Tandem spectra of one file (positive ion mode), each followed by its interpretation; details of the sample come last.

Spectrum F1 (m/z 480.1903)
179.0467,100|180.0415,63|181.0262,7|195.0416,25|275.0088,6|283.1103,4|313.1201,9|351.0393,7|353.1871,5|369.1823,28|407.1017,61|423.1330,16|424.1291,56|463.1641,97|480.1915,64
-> Mass differences fit NH3 to 463.1641, C4H8 to 424.1291. Elutes at 236 s.

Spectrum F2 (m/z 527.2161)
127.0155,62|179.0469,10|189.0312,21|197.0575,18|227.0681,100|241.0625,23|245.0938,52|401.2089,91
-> C22H41O10P2+; most likely C22H40O10P2 as [M+H]+. No structure assigned. (p = 0.81). Elutes at 241 s.
Possible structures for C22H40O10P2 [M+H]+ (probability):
  COP(=O)(OC)OCC(CO)(CO)COP(=O)(OC)Oc1ccc(C(C)(C)C)cc1C(C)(C)C (in silico) (0.14)
  none of these (0.86)
Peak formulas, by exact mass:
  401.2089 C20H34O6P+ (C2H7O4P lost)
  245.0938 C11H18O4P+
  241.0625 C11H14O4P+
  227.0681 C7H16O6P+
  197.0575 C6H14O5P+
  189.0312 C7H10O4P+
  179.0469 C6H12O4P+
  127.0155 C2H8O4P+

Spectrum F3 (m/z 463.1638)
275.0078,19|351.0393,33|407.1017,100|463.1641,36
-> Mass differences fit C4H8 to 407.1017. Tentative formulas, best first: C20H33O8P2+ (100% of fragment height). Elutes at 242 s.

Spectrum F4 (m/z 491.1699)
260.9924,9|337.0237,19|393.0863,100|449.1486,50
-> No annotation. Elutes at 242 s.

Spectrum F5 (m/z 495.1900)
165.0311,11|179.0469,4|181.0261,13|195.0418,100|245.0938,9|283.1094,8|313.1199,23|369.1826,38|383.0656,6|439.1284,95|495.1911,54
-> Mass differences fit C4H8 to 439.1284. Tentative formulas, best first: C21H37O9P2+ (100% of fragment height). The first would be C21H36O9P2 as [M+H]+. Under C21H37O9P2+: peaks explained: 439.1284 C17H29O9P2+, 383.0656 C13H21O9P2+, 369.1826 C19H30O5P+, 313.1199 C15H22O5P+, 283.1094 C14H20O4P+, 245.0938 C11H18O4P+, 195.0418 C6H12O5P+, 181.0261 C5H10O5P+, 179.0469 C6H12O4P+, 165.0311 C5H10O4P+. Elutes at 243 s.

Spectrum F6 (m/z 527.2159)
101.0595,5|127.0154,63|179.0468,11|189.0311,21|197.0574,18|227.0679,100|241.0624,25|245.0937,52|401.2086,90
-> C22H41O10P2+; most likely C22H40O10P2 as [M+H]+. No structure assigned. (p = 0.81). Elutes at 250 s.
Possible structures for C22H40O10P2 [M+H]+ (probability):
  COP(=O)(OC)OCC(CO)(CO)COP(=O)(OC)Oc1ccc(C(C)(C)C)cc1C(C)(C)C (in silico) (0.14)
  none of these (0.86)
Peak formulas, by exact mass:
  401.2086 C20H34O6P+ (C2H7O4P lost)
  245.0937 C11H18O4P+
  241.0624 C11H14O4P+
  227.0679 C7H16O6P+
  197.0574 C6H14O5P+
  189.0311 C7H10O4P+
  179.0468 C6H12O4P+
  127.0154 C2H8O4P+
  101.0595 C5H9O2+

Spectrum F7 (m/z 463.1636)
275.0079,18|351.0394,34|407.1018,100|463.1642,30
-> Mass differences fit C4H8 to 407.1018. Tentative formulas, best first: C20H33O8P2+ (100% of fragment height). Elutes at 250 s.

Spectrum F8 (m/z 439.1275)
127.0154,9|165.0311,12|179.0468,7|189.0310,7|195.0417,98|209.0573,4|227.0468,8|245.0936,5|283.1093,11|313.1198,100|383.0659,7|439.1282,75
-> Tentative formulas, best first: C17H29O9P2+ (100% of fragment height). Elutes at 251 s.

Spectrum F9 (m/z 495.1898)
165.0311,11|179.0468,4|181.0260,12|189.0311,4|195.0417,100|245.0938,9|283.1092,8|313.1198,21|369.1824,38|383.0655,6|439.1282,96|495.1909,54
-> Mass differences fit C4H8 to 439.1282. Tentative formulas, best first: C21H37O9P2+ (100% of fragment height). The first would be C21H36O9P2 as [M+H]+. Under C21H37O9P2+: peaks explained: 439.1282 C17H29O9P2+, 383.0655 C13H21O9P2+, 369.1824 C19H30O5P+, 313.1198 C15H22O5P+, 283.1092 C14H20O4P+, 245.0938 C11H18O4P+, 195.0417 C6H12O5P+, 189.0311 C7H10O4P+, 181.0260 C5H10O5P+, 179.0468 C6H12O4P+, 165.0311 C5H10O4P+. Elutes at 254 s.

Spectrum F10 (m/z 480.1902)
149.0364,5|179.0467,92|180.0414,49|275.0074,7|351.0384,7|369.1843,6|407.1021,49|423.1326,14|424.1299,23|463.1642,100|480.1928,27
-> Mass differences fit NH3 to 463.1642. Elutes at 255 s.

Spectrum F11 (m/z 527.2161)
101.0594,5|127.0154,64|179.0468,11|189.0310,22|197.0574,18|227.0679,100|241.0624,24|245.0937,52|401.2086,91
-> C22H41O10P2+; most likely C22H40O10P2 as [M+H]+. No structure assigned. (p = 0.81). Elutes at 260 s.
Possible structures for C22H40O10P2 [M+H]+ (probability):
  COP(=O)(OC)OCC(CO)(CO)COP(=O)(OC)Oc1ccc(C(C)(C)C)cc1C(C)(C)C (in silico) (0.14)
  none of these (0.86)
Peak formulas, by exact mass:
  401.2086 C20H34O6P+ (C2H7O4P lost)
  245.0937 C11H18O4P+
  241.0624 C11H14O4P+
  227.0679 C7H16O6P+
  197.0574 C6H14O5P+
  189.0310 C7H10O4P+
  179.0468 C6H12O4P+
  127.0154 C2H8O4P+
  101.0594 C5H9O2+

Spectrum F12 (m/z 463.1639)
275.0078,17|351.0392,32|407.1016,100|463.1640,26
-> Mass differences fit C4H8 to 407.1016. Tentative formulas, best first: C20H33O8P2+ (100% of fragment height). Elutes at 260 s.

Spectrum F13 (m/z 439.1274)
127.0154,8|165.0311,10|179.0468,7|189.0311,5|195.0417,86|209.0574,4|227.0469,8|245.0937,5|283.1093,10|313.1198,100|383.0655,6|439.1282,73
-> Tentative formulas, best first: C17H29O9P2+ (100% of fragment height); C22H25NaO6P+ (100% of fragment height). Elutes at 261 s.

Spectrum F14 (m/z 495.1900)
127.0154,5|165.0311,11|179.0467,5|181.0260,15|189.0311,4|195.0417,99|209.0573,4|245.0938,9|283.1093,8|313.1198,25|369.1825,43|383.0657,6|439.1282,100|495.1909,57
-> Mass differences fit C4H8 to 439.1282. Tentative formulas, best first: C21H37O9P2+ (100% of fragment height). The first would be C21H36O9P2 as [M+H]+. Under C21H37O9P2+: fragments: 439.1282 C17H29O9P2+, 383.0657 C13H21O9P2+, 369.1825 C19H30O5P+, 313.1198 C15H22O5P+, 283.1093 C14H20O4P+, 245.0938 C11H18O4P+, 209.0573 C7H14O5P+, 195.0417 C6H12O5P+, 189.0311 C7H10O4P+, 181.0260 C5H10O5P+, 179.0467 C6H12O4P+, 165.0311 C5H10O4P+, 127.0154 C2H8O4P+. Elutes at 263 s.

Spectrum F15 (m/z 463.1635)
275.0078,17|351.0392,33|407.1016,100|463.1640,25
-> Mass differences fit C4H8 to 407.1016. Tentative formulas, best first: C20H33O8P2+ (100% of fragment height). Elutes at 268 s.

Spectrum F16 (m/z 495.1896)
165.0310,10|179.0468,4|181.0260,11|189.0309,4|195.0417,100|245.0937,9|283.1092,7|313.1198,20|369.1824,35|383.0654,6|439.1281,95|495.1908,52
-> Mass differences fit C4H8 to 439.1281. Tentative formulas, best first: C21H37O9P2+ (100% of fragment height). The first would be C21H36O9P2 as [M+H]+. Under C21H37O9P2+: assigned ions: 439.1281 C17H29O9P2+, 383.0654 C13H21O9P2+, 369.1824 C19H30O5P+, 313.1198 C15H22O5P+, 283.1092 C14H20O4P+, 245.0937 C11H18O4P+, 195.0417 C6H12O5P+, 189.0309 C7H10O4P+, 181.0260 C5H10O5P+, 179.0468 C6H12O4P+, 165.0310 C5H10O4P+. Elutes at 272 s.

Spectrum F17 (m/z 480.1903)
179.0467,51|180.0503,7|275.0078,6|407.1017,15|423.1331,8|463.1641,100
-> Mass differences fit NH3 to 463.1641. Tentative formulas, best first: C20H36NO8P2+ (90% of fragment height). Elutes at 272 s.

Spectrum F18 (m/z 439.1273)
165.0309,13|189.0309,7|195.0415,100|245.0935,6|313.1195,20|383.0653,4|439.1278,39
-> Tentative formulas, best first: C17H29O9P2+ (100% of fragment height); C22H25NaO6P+ (100% of fragment height). Elutes at 279 s.

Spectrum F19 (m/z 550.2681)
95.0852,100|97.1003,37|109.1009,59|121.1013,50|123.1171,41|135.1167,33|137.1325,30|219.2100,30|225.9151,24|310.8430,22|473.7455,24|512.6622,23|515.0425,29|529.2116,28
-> Fragments with one fitting formula: 137.1325 C10H17+, 135.1167 C10H15+, 123.1171 C9H15+, 121.1013 C9H13+, 109.1009 C8H13+, 95.0852 C7H11+. Tentative formulas, best first: C34H36N3O4+ (57% of fragment height). Elutes at 288 s.

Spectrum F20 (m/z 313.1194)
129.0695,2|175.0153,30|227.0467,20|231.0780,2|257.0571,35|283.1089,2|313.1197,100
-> Mass differences fit C4H8 to 257.0571. Fragments with one fitting formula: 129.0695 C10H9+. Tentative formulas, best first: C15H22O5P+ (96% of fragment height); C16H22ClO4+ (96% of fragment height). Elutes at 293 s.

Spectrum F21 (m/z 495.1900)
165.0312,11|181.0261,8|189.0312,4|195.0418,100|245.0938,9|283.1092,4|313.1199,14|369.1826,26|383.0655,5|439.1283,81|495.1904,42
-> Mass differences fit C4H8 to 439.1283. Tentative formulas, best first: C21H37O9P2+ (100% of fragment height). The first would be C21H36O9P2 as [M+H]+. Under C21H37O9P2+: fragment formulas: 439.1283 C17H29O9P2+, 383.0655 C13H21O9P2+, 369.1826 C19H30O5P+, 313.1199 C15H22O5P+, 283.1092 C14H20O4P+, 245.0938 C11H18O4P+, 195.0418 C6H12O5P+, 189.0312 C7H10O4P+, 181.0261 C5H10O5P+, 165.0312 C5H10O4P+. Elutes at 303 s.

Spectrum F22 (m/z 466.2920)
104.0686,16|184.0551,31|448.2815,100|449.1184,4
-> A weak lead: LPC 14:1, C22H44NO7P, [M+H]+. A better scan would help confirm this. (p = 0.62). Elutes at 309 s.
Peak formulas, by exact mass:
  448.2815 C22H43NO6P+ (H2O lost)

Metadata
Species: Homo sapiens
MS platform: LTQ Velos ETD
Clinical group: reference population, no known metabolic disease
Method: LC-MS/MS lipidomics, positive mode
Material: cerebrospinal fluid
Dataset: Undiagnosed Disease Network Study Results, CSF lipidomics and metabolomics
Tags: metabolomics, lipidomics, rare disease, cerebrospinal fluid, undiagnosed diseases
